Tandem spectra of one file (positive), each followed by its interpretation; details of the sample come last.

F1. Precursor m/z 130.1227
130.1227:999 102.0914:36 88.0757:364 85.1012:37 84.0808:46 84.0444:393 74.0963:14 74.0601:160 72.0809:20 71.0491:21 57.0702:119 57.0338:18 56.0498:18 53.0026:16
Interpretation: Composition C7H16NO+; not identified further. (p = 0.99). Observed at 4.1 min.
Peak assignments: 56.0498 C3H6N+ (loss of C4H10O) | 57.0338 C3H5O+ (loss of C4H11N) | 57.0702 C4H9+ (loss of C3H7NO) | 71.0491 C4H7O+ (loss of C3H9N) | 72.0809 C4H10N+ (loss of C3H6O) | 74.0601 C3H8NO+ (loss of C4H8) | 84.0808 C5H10N+ (loss of C2H6O) | 85.1012 C6H13+ (loss of CH3NO) | 88.0757 C4H10NO+ (loss of C3H6) | 102.0914 C5H12NO+ (loss of C2H4) | 130.1227 C7H16NO+ (precursor)

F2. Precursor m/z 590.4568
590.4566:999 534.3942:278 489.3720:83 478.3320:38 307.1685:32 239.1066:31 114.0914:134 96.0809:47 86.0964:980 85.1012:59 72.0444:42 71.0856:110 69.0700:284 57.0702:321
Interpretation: Mass differences fit C4H8 to 534.3942. Candidate ion formulas, none certain: C39H60NO3+ (95% of fragment height). Assuming C39H60NO3+: peaks explained: 534.3942 C35H52NO3+, 489.3720 C34H49O2+, 114.0914 C6H12NO+, 96.0809 C6H10N+, 86.0964 C5H12N+, 85.1012 C6H13+, 72.0444 C3H6NO+, 71.0856 C5H11+, 69.0700 C5H9+, 57.0702 C4H9+. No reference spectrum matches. Observed at 4.2 min.

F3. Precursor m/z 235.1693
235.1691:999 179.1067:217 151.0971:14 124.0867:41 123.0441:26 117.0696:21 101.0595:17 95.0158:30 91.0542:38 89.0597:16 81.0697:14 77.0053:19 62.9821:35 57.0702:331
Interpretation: [M+H]+ of C15H22O2, probably 3,5-Ditert-butyl-4-hydroxybenzaldehyde, CC(C)(C)c1cc(C=O)cc(C(C)(C)C)c1O. (p = 0.72). Observed at 4.2 min.
Structure candidates for C15H22O2 [M+H]+, most likely first: 3,5-Ditert-butyl-4-hydroxybenzaldehyde, CC(C)(C)c1cc(C=O)cc(C(C)(C)C)c1O 0.72 | 3,5-Di-tert-butylsalicylaldehyde, CC(C)(C)c1cc(C=O)c(O)c(C(C)(C)C)c1 0.06 | not listed 0.22
Peak assignments: 57.0702 C4H9+ from *C(C)(C)C | 81.0697 C6H9+ | 91.0542 C7H7+ benzyl/tropylium | 101.0595 C5H9O2+ | 117.0696 C9H9+ | 123.0441 C7H7O2+ | 179.1067 C11H15O2+ from *c1cc(C=O)cc(C(C)(C)C)c1O | 235.1691 C15H23O2+ (precursor)

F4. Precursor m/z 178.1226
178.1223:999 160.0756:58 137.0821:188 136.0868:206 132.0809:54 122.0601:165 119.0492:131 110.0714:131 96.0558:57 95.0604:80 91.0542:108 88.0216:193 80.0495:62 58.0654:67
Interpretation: Ion formula probably C11H16NO+. Observed at 4.2 min.

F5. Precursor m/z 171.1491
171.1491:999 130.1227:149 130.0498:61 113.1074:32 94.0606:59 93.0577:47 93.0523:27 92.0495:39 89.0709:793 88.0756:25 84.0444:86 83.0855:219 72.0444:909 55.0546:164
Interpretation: C9H19N2O+; most likely C9H18N2O as [M+H]+. No structure assigned. (p = 0.88). Observed at 4.2 min.
Structure candidates for C9H18N2O [M+H]+, most likely first: 3-Cyclohexyl-1,1-dimethylurea, CN(C)C(=O)NC1CCCCC1 0.27 | not listed 0.73
Peak assignments: 55.0546 C4H7+ | 72.0444 C3H6NO+ (loss of C6H13N) | 83.0855 C6H11+ (loss of C3H8N2O) | 84.0444 C4H6NO+ (loss of C5H13N) | 89.0709 C3H9N2O+ (loss of C6H10) | 92.0495 C6H6N+ (loss of C3H13NO) | 130.1227 C7H16NO+ (loss of C2H3N) | 171.1491 C9H19N2O+ (precursor)

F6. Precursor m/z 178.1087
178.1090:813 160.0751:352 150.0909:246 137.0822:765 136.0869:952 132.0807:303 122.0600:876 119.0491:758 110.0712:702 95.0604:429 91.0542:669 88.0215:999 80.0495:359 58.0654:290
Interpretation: Ion formula probably C8H12N5+. (p = 0.86). Observed at 4.2 min.
Peak assignments: 58.0654 C3H8N+ | 80.0495 C5H6N+ (loss of C3H6N4) | 95.0604 C5H7N2+ (loss of C3H5N3) | 110.0712 C5H8N3+ (loss of C3H4N2) | 136.0869 C7H10N3+ (loss of CH2N2) | 137.0822 C6H9N4+ (loss of C2H3N) | 150.0909 C7H10N4+• | 160.0751 C8H8N4+• | 178.1090 C8H12N5+ (precursor)

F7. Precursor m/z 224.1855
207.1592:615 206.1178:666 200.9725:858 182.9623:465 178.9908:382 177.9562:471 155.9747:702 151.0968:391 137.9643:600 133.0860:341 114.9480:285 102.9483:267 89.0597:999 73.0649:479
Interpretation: Ion formula probably C10H26NO4+. The call may need more than this one scan. Some main peaks are unassigned, so the spectrum may be mixed. Observed at 4.2 min.

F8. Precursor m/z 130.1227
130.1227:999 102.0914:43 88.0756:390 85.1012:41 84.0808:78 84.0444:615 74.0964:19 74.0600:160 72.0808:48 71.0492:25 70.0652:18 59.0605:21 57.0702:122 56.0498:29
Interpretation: Composition C7H16NO+; not identified further. (p = 0.99). Observed at 4.3 min.
Peak assignments: 56.0498 C3H6N+ (loss of C4H10O) | 57.0702 C4H9+ (loss of C3H7NO) | 71.0492 C4H7O+ (loss of C3H9N) | 72.0808 C4H10N+ (loss of C3H6O) | 74.0600 C3H8NO+ (loss of C4H8) | 84.0808 C5H10N+ (loss of C2H6O) | 85.1012 C6H13+ (loss of CH3NO) | 88.0756 C4H10NO+ (loss of C3H6) | 102.0914 C5H12NO+ (loss of C2H4) | 130.1227 C7H16NO+ (precursor)

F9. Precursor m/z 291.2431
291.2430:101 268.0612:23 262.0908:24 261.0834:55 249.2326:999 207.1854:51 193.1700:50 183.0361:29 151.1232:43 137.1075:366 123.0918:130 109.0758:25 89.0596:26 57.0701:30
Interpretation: Ion formula probably C18H31N2O+. (p = 0.60). Observed at 4.3 min.
Peak assignments: 123.0918 C7H11N2+ | 137.1075 C8H13N2+ | 151.1232 C9H15N2+ | 193.1700 C12H21N2+ (loss of C6H10O) | 207.1854 C13H23N2+ (loss of C5H8O) | 249.2326 C16H29N2+ (loss of C2H2O) | 291.2430 C18H31N2O+ (precursor)

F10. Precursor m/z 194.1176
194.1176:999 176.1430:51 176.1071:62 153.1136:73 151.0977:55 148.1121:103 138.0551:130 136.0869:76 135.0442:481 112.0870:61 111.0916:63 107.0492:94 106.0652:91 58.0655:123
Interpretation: C11H16NO2+; most likely C11H15NO2 as [M+H]+. No structure assigned. (p = 0.82). Observed at 4.3 min.
Peak assignments: 58.0655 C3H8N+ | 106.0652 C7H8N+ (loss of C4H8O2) | 107.0492 C7H7O+ (loss of C4H9NO) | 135.0442 C8H7O2+ (loss of C3H9N) | 138.0551 C7H8NO2+ (loss of C4H8) | 148.1121 C10H14N+ (loss of CH2O2) | 176.1071 C11H14NO+ (loss of H2O) | 194.1176 C11H16NO2+ (precursor)

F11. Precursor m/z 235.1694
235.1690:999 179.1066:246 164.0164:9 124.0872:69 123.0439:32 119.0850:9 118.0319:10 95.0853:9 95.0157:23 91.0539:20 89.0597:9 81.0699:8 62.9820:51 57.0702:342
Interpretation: [M+H]+ of C15H22O2, probably 3,5-Ditert-butyl-4-hydroxybenzaldehyde, CC(C)(C)c1cc(C=O)cc(C(C)(C)C)c1O. (p = 0.72). Observed at 4.4 min.
Structure candidates for C15H22O2 [M+H]+, most likely first: 3,5-Ditert-butyl-4-hydroxybenzaldehyde, CC(C)(C)c1cc(C=O)cc(C(C)(C)C)c1O 0.72 | 3,5-Di-tert-butylsalicylaldehyde, CC(C)(C)c1cc(C=O)c(O)c(C(C)(C)C)c1 0.06 | not listed 0.22
Peak assignments: 57.0702 C4H9+ from *C(C)(C)C | 91.0539 C7H7+ benzyl/tropylium | 123.0439 C7H7O2+ | 179.1066 C11H15O2+ from *c1cc(C=O)cc(C(C)(C)C)c1O | 235.1690 C15H23O2+ (precursor)

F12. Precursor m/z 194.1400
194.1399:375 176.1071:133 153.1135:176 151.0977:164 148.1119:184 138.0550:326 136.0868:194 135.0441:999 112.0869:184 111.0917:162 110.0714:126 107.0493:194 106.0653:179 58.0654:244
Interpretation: Ion formula probably C9H16N5+. Observed at 4.4 min.

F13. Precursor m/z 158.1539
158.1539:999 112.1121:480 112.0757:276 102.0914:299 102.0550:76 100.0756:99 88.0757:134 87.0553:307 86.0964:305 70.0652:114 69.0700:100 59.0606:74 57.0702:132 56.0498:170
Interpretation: C9H20NO+; most likely C9H19NO as [M+H]+. No structure assigned. (p = 0.88). Observed at 4.4 min.
Peak assignments: 56.0498 C3H6N+ | 57.0702 C4H9+ | 69.0700 C5H9+ (loss of C4H11NO) | 70.0652 C4H8N+ (loss of C5H12O) | 86.0964 C5H12N+ (loss of C4H8O) | 88.0757 C4H10NO+ (loss of C5H10) | 100.0756 C5H10NO+ (loss of C4H10) | 102.0914 C5H12NO+ (loss of C4H8) | 112.1121 C7H14N+ (loss of C2H6O) | 158.1539 C9H20NO+ (precursor)

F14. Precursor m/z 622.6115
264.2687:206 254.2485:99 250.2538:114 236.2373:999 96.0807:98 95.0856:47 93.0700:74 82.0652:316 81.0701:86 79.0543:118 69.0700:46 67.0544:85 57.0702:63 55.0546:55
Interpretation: Tentatively the lipid Cer 40:1;O2 (C40H79NO3, [M+H]+). (p = 0.60). Observed at 4.4 min.
Peak assignments: 55.0546 C4H7+ | 57.0702 C4H9+ | 67.0544 C5H7+ | 69.0700 C5H9+ | 79.0543 C6H7+ | 81.0701 C6H9+ | 82.0652 C5H8N+ | 93.0700 C7H9+ | 95.0856 C7H11+ | 96.0807 C6H10N+ | 236.2373 C16H30N+ | 250.2538 C17H32N+ | 254.2485 C16H32NO+ | 264.2687 C18H34N+

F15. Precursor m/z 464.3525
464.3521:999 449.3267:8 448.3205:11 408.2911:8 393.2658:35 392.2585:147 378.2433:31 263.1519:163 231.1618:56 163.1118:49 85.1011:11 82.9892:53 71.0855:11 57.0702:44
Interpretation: Low-mass fragments fit 163.1118 C11H15O+, 85.1011 C6H13+, 71.0855 C5H11+, 57.0702 C4H9+. No confident formula. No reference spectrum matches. Observed at 4.4 min.

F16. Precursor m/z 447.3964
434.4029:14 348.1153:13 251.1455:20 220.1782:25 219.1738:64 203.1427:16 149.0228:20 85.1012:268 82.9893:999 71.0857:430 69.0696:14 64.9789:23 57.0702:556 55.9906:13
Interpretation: C26H56O3P+; most likely C26H55O3P as [M+H]+. No structure assigned. (p = 0.87). Observed at 4.5 min.
Structure candidates for C26H55O3P [M+H]+, most likely first: ditridecyl hydrogen phosphite, CCCCCCCCCCCCCOP(O)OCCCCCCCCCCCCC 0.30 | bis(11-methyldodecyl) hydrogen phosphite, CC(C)CCCCCCCCCCOP(O)OCCCCCCCCCCC(C)C 0.07 | octyl bis(3,5,5-trimethylhexyl) phosphite, CCCCCCCCOP(OCCC(C)CC(C)(C)C)OCCC(C)CC(C)(C)C 0.04 | decyl dioctyl phosphite, CCCCCCCCCCOP(OCCCCCCCC)OCCCCCCCC 0.04 | CC(C)CCCCCCCOP(OCCCCCC(C)C)OCCCCCC(C)C (in silico) 0.03 | not listed 0.52
Peak assignments: 57.0702 C4H9+ | 71.0857 C5H11+ | 82.9893 H4O3P+ | 85.1012 C6H13+

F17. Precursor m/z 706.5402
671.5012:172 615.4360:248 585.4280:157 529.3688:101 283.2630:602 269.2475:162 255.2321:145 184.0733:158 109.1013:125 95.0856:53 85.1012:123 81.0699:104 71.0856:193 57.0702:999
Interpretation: Ion formula probably C38H77NO8P+. A better scan would help confirm this. (p = 0.50). Observed at 4.5 min.
Peak assignments: 57.0702 C4H9+ | 71.0856 C5H11+ | 81.0699 C6H9+ | 85.1012 C6H13+ | 95.0856 C7H11+ | 109.1013 C8H13+ | 184.0733 C5H15NO4P+ | 255.2321 C16H31O2+ | 269.2475 C17H33O2+ | 283.2630 C18H35O2+ | 671.5012 C38H72O7P+ (loss of H2O + NH3)

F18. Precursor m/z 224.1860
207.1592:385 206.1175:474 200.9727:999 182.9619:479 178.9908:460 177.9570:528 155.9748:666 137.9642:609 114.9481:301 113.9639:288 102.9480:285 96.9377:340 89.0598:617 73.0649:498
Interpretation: Ion formula probably C10H26NO4+. The call may need more than this one scan. Some main peaks are unassigned, so the spectrum may be mixed. Observed at 4.5 min.

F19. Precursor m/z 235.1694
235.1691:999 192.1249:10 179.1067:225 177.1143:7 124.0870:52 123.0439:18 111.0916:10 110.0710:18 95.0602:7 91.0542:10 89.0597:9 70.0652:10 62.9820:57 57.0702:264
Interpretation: [M+H]+ of C15H22O2, probably 3,5-Ditert-butyl-4-hydroxybenzaldehyde, CC(C)(C)c1cc(C=O)cc(C(C)(C)C)c1O. (p = 0.72). Observed at 4.6 min.
Structure candidates for C15H22O2 [M+H]+, most likely first: 3,5-Ditert-butyl-4-hydroxybenzaldehyde, CC(C)(C)c1cc(C=O)cc(C(C)(C)C)c1O 0.72 | 3,5-Di-tert-butylsalicylaldehyde, CC(C)(C)c1cc(C=O)c(O)c(C(C)(C)C)c1 0.06 | not listed 0.22
Peak assignments: 57.0702 C4H9+ from *C(C)(C)C | 123.0439 C7H7O2+ | 179.1067 C11H15O2+ from *c1cc(C=O)cc(C(C)(C)C)c1O | 235.1691 C15H23O2+ (precursor)

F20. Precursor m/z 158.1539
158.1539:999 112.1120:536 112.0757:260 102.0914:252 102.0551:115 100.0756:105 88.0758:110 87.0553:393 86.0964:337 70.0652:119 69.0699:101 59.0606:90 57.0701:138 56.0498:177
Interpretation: C9H20NO+; most likely C9H19NO as [M+H]+. No structure assigned. (p = 0.87). Observed at 4.6 min.
Peak assignments: 56.0498 C3H6N+ | 57.0701 C4H9+ | 69.0699 C5H9+ (loss of C4H11NO) | 70.0652 C4H8N+ (loss of C5H12O) | 86.0964 C5H12N+ (loss of C4H8O) | 88.0758 C4H10NO+ (loss of C5H10) | 100.0756 C5H10NO+ (loss of C4H10) | 102.0914 C5H12NO+ (loss of C4H8) | 112.1120 C7H14N+ (loss of C2H6O) | 158.1539 C9H20NO+ (precursor)

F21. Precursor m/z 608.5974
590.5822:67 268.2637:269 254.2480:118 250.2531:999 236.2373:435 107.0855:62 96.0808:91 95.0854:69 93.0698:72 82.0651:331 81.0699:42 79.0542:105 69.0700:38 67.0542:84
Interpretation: C39H78NO3+; most likely C39H77NO3 as [M+H]+. No structure assigned. (p = 0.89). Observed at 4.6 min.
Peak assignments: 67.0542 C5H7+ | 79.0542 C6H7+ | 81.0699 C6H9+ | 82.0651 C5H8N+ | 93.0698 C7H9+ | 95.0854 C7H11+ | 96.0808 C6H10N+ | 107.0855 C8H11+ | 236.2373 C16H30N+ | 250.2531 C17H32N+ | 254.2480 C16H32NO+ | 268.2637 C17H34NO+

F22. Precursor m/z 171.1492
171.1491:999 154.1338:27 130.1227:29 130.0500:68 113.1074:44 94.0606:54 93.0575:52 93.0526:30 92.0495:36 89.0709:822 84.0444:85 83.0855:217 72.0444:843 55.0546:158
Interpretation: C9H19N2O+; most likely C9H18N2O as [M+H]+. No structure assigned. (p = 0.89). Observed at 4.6 min.
Structure candidates for C9H18N2O [M+H]+, most likely first: 3-Cyclohexyl-1,1-dimethylurea, CN(C)C(=O)NC1CCCCC1 0.28 | not listed 0.72
Peak assignments: 55.0546 C4H7+ | 72.0444 C3H6NO+ (loss of C6H13N) | 83.0855 C6H11+ (loss of C3H8N2O) | 84.0444 C4H6NO+ (loss of C5H13N) | 89.0709 C3H9N2O+ (loss of C6H10) | 92.0495 C6H6N+ (loss of C3H13NO) | 113.1074 C6H13N2+ (loss of C3H6O) | 171.1491 C9H19N2O+ (precursor)

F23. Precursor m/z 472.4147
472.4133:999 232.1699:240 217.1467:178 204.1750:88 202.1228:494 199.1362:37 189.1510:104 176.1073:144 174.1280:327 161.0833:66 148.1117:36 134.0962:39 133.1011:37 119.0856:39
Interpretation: Ion formula probably C31H54NO2+. (p = 0.51). Observed at 4.7 min.
Peak assignments: 119.0856 C9H11+ | 133.1011 C10H13+ | 134.0962 C9H12N+ | 148.1117 C10H14N+ | 161.0833 C10H11NO+• | 174.1280 C12H16N+ | 176.1073 C11H14NO+ | 189.1510 C13H19N+• | 202.1228 C13H16NO+ | 204.1750 C14H22N+ | 217.1467 C14H19NO+• | 232.1699 C15H22NO+ | 472.4133 C31H54NO2+ (precursor)

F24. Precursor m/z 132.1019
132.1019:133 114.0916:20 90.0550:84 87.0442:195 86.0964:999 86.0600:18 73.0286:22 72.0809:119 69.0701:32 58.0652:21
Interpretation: Tentatively Leucine, CC(C)CC(N)C(=O)O or a related isomer (C6H13NO2, [M+H]+). Class: Carboxylic acids and derivatives. (p = 0.53). Observed at 4.7 min.
Structure candidates for C6H13NO2 [M+H]+, most likely first: Leucine, CC(C)CC(N)C(=O)O 0.27 | Isoleucine, CCC(C)C(N)C(=O)O 0.09 | not listed 0.64
Peak assignments: 72.0809 C4H10N+ (loss of C2H4O2) | 86.0964 C5H12N+ (loss of CH2O2) | 87.0442 C4H7O2+ (loss of C2H7N) | 90.0550 C3H8NO2+ (loss of C3H6) | 132.1019 C6H14NO2+ (precursor)

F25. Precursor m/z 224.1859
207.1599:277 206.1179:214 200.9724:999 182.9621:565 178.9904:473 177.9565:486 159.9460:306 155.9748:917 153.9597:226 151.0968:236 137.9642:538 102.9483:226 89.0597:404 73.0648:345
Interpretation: Ion formula probably C10H26NO4+. The call may need more than this one scan. Some main peaks are unassigned, so the spectrum may be mixed. Observed at 4.7 min.

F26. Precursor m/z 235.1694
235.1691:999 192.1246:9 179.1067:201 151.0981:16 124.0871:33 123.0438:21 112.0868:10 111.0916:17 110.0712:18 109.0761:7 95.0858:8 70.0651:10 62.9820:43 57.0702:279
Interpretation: [M+H]+ of C15H22O2, probably 3,5-Ditert-butyl-4-hydroxybenzaldehyde, CC(C)(C)c1cc(C=O)cc(C(C)(C)C)c1O. (p = 0.74). Observed at 4.7 min.
Structure candidates for C15H22O2 [M+H]+, most likely first: 3,5-Ditert-butyl-4-hydroxybenzaldehyde, CC(C)(C)c1cc(C=O)cc(C(C)(C)C)c1O 0.74 | 3,5-Di-tert-butylsalicylaldehyde, CC(C)(C)c1cc(C=O)c(O)c(C(C)(C)C)c1 0.08 | not listed 0.18
Peak assignments: 57.0702 C4H9+ from *C(C)(C)C | 123.0438 C7H7O2+ | 179.1067 C11H15O2+ from *c1cc(C=O)cc(C(C)(C)C)c1O | 235.1691 C15H23O2+ (precursor)

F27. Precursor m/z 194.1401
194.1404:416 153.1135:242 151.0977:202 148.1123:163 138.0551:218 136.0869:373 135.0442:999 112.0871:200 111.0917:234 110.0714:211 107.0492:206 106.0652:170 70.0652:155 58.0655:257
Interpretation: Ion formula probably C9H16N5+. (p = 0.83). Observed at 4.7 min.
Peak assignments: 58.0655 C3H8N+ | 70.0652 C4H8N+ | 106.0652 C7H8N+ (loss of C2H8N4) | 110.0714 C5H8N3+ (loss of C4H8N2) | 111.0917 C6H11N2+ (loss of C3H5N3) | 112.0871 C5H10N3+ (loss of C4H6N2) | 136.0869 C7H10N3+ (loss of C2H6N2) | 151.0977 C7H11N4+ (loss of C2H5N) | 153.1135 C7H13N4+ (loss of C2H3N) | 194.1404 C9H16N5+ (precursor)

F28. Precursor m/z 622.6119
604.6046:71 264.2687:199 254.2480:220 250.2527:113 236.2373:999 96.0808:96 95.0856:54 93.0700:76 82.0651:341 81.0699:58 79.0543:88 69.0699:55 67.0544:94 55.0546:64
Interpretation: Tentatively the lipid Cer 40:1;O2 (C40H79NO3, [M+H]+). (p = 0.60). Observed at 4.7 min.
Peak assignments: 55.0546 C4H7+ | 67.0544 C5H7+ | 69.0699 C5H9+ | 79.0543 C6H7+ | 81.0699 C6H9+ | 82.0651 C5H8N+ | 93.0700 C7H9+ | 95.0856 C7H11+ | 96.0808 C6H10N+ | 236.2373 C16H30N+ | 250.2527 C17H32N+ | 254.2480 C16H32NO+ | 264.2687 C18H34N+

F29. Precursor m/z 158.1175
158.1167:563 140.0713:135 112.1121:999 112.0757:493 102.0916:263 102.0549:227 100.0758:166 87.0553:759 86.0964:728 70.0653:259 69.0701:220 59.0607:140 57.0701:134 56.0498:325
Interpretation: C8H16NO2+; most likely C8H15NO2 as [M+H]+. No structure assigned. (p = 0.85). Observed at 4.8 min.
Structure candidates for C8H15NO2 [M+H]+, most likely first: 2-(ethenylamino)-4-methylpentanoic acid, C=CNC(CC(C)C)C(=O)O 0.13 | 2-methyl-4-(2-methylpropyl)-1,3-oxazolidin-5-one, CC(C)CC1NC(C)OC1=O 0.04 | not listed 0.83
Peak assignments: 56.0498 C3H6N+ | 57.0701 C4H9+ | 69.0701 C5H9+ (loss of C3H7NO2) | 70.0653 C4H8N+ (loss of C4H8O2) | 86.0964 C5H12N+ (loss of C3H4O2) | 100.0758 C5H10NO+ (loss of C3H6O) | 102.0549 C4H8NO2+ (loss of C4H8) | 102.0916 C5H12NO+ (loss of C3H4O) | 112.0757 C6H10NO+ (loss of C2H6O) | 112.1121 C7H14N+ (loss of CH2O2) | 158.1167 C8H16NO2+ (precursor)

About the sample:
Acquired on: Q Exactive
This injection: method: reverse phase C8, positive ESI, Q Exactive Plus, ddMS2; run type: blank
Study: Mice GIMap Large-Intestine Positive
